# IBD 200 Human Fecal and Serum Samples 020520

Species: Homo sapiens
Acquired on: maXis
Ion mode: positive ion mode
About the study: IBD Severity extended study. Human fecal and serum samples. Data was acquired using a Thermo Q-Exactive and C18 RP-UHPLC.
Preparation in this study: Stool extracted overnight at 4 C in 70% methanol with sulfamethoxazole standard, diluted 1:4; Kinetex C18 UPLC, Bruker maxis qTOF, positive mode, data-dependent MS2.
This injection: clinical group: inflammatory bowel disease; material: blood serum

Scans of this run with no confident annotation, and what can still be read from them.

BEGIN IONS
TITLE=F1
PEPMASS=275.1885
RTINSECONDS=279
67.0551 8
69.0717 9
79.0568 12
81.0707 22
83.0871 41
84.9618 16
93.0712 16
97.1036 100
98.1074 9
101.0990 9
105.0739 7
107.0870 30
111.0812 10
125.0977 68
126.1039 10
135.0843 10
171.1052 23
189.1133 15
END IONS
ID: Ion formula probably C14H27O5+. This scan alone may not settle the call. Much of the strong signal is not assigned to this ion.

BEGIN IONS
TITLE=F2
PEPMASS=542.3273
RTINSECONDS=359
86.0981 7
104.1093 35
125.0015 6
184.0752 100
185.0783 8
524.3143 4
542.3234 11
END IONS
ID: Likely the lipid LPC 20:5 (C28H48NO7P, [M+H]+). This scan alone may not settle the call.
Peaks:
184.0752: C12H10NO+
524.3143: C28H47NO6P+ loss of H2O
542.3234: precursor

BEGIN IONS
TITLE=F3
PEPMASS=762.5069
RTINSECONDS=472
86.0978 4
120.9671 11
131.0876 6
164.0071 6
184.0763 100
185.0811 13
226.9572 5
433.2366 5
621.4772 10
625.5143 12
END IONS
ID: Ion formula probably C41H74NNaO8P+.
Peaks:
184.0763: C12H10NO+
433.2366: C21H38O7P+

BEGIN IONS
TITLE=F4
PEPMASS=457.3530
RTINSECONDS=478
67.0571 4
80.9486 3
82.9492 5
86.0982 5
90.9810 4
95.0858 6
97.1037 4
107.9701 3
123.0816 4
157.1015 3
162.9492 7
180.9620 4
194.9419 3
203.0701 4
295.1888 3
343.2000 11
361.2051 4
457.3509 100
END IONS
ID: By mass alone: 157.1015 C12H13+, 95.0858 C7H11+.

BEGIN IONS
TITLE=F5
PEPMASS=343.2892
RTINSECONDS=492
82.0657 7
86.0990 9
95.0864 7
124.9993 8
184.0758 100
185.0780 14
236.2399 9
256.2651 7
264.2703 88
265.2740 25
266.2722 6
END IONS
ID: By mass alone: 95.0864 C7H11+, 82.0657 C5H8N+.

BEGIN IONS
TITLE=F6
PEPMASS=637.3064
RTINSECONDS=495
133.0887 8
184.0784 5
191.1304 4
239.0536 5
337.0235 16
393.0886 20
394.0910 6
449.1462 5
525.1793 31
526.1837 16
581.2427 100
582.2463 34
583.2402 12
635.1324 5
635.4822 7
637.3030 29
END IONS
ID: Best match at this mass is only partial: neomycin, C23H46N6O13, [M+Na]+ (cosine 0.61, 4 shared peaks). Losses from the precursor: C4H8 to 581.2427.

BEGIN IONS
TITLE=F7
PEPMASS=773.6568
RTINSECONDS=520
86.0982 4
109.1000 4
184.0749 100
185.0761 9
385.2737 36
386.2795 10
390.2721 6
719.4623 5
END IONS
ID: Ion formula probably C44H90N2O6P+. This scan alone may not settle the call.

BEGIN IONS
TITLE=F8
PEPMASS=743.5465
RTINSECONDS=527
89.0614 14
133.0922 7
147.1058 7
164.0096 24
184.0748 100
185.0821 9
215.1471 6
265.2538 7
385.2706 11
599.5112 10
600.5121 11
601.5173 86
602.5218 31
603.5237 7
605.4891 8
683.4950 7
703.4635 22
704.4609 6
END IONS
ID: The ion is C41H77NO8P+. The selected precursor is its M+1 isotope peak.

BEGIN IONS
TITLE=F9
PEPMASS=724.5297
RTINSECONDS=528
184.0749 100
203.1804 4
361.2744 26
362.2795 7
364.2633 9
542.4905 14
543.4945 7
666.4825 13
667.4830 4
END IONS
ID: The ion is C41H75NO7P+. This scan alone may not settle the call.

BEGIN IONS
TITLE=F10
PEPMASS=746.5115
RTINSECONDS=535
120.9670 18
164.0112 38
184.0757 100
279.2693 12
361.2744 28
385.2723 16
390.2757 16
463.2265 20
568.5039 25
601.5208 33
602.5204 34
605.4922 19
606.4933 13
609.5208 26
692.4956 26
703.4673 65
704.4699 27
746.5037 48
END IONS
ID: Ion formula probably C41H74NNaO7P+.
Peaks:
184.0757: C12H10NO+
279.2693: C19H35O+
361.2744: C23H37O3+
609.5208: C39H70NaO3+ loss of C2H4NO4P
703.4673: C39H69NaO7P+ loss of C2H5N
746.5037: precursor

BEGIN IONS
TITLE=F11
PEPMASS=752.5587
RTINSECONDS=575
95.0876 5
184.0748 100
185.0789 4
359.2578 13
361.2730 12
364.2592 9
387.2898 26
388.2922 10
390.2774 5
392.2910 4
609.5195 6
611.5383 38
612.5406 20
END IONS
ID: Ion formula probably C43H79NO7P+. The call may need more than this one scan.
Peaks:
359.2578: C23H35O3+
361.2730: C23H37O3+
387.2898: C25H39O3+
390.2774: C20H41NO4P+
611.5383: C41H71O3+ loss of C2H8NO4P

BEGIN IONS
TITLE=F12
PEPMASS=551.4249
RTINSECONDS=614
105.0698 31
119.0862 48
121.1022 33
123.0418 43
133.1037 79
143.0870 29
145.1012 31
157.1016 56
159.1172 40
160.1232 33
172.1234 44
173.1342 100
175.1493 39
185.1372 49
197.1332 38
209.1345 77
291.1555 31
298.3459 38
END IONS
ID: By mass alone: 159.1172 C12H15+, 157.1016 C12H13+, 145.1012 C11H13+, 121.1022 C9H13+, 119.0862 C9H11+, 105.0698 C8H9+.

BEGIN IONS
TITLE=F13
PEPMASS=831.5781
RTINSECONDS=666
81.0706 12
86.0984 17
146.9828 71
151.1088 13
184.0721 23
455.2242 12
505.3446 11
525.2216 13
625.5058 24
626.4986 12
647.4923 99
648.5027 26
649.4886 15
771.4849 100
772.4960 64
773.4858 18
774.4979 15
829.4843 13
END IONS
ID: Ion formula probably C46H82NNaO8P+. The selected precursor is its M+1 isotope peak.

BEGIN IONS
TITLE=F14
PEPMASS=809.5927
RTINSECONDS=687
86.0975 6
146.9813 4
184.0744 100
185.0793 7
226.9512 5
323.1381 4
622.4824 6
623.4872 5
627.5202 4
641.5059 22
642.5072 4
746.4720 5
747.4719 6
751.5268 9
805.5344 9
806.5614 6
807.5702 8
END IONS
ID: Tentatively the lipid PC 38:5 (C46H82NO8P, [M+H]+). The selected precursor is its M+1 isotope peak.

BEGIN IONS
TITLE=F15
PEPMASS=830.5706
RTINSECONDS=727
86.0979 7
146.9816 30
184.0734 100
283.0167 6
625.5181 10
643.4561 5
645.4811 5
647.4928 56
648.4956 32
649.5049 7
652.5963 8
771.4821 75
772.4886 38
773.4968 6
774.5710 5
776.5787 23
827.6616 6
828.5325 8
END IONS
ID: Ion formula probably C46H82NNaO8P+. Class: Glycerophospholipids. This scan alone may not settle the call.
Peaks:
146.9816: C2H5NaO4P+
772.4886: C42H72NNaO8P+ loss of C4H10

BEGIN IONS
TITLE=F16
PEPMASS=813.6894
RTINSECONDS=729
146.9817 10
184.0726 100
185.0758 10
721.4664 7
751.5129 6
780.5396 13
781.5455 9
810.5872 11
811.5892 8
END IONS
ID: Ion formula probably C47H94N2O6P+.
